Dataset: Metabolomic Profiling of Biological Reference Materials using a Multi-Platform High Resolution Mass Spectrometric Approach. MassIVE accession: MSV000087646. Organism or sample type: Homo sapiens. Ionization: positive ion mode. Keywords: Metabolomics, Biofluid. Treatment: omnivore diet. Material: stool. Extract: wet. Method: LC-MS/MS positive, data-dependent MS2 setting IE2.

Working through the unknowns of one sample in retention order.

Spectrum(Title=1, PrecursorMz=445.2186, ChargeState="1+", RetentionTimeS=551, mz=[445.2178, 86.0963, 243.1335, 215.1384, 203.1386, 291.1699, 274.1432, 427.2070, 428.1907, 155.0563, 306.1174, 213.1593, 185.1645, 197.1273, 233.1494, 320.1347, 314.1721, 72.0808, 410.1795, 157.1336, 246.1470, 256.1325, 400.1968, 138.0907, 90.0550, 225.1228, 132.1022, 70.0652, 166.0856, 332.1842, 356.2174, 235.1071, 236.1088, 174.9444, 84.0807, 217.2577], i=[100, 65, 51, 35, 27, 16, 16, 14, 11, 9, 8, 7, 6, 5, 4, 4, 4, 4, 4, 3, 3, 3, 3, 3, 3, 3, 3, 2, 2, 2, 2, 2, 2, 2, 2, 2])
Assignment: Tentative composition C21H29N6O5+.
Peaks: 445.2178: C21H29N6O5+ precursor; 428.1907: C21H26N5O5+; 427.2070: C21H27N6O4+; 400.1968: C20H26N5O4+; 320.1347: C14H18N5O4+; 291.1699: C16H23N2O3+; 274.1432: C16H20NO3+; 256.1325: C16H18NO2+; 243.1335: C11H19N2O4+; 233.1494: C10H21N2O4+; 225.1228: C11H17N2O3+; 215.1384: C10H19N2O3+; 213.1593: C11H21N2O2+; 203.1386: C9H19N2O3+; 197.1273: C10H17N2O2+; 185.1645: C10H21N2O+; 157.1336: C8H17N2O+; 155.0563: C5H7N4O2+; 138.0907: C8H12NO+; 132.1022: C6H14NO2+; 90.0550: C3H8NO2+; 86.0963: C5H12N+; 72.0808: C4H10N+

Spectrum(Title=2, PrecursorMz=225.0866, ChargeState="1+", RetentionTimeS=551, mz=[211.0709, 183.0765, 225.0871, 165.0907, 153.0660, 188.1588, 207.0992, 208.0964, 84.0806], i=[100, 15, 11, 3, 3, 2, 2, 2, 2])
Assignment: C10H13N2O4+; most likely C10H12N2O4 as [M+H]+. No structure assigned.
Peaks: 225.0871: C10H13N2O4+ precursor; 211.0709: C9H11N2O4+; 183.0765: C8H11N2O3+

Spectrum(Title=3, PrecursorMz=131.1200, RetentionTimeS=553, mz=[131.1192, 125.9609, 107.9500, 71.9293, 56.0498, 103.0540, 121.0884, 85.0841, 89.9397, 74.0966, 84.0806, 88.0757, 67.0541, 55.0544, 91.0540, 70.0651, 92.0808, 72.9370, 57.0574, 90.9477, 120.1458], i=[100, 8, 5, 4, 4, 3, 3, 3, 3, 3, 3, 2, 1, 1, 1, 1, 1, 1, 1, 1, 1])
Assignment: By mass alone: 56.0498 C3H6N+, 55.0544 C4H7+.
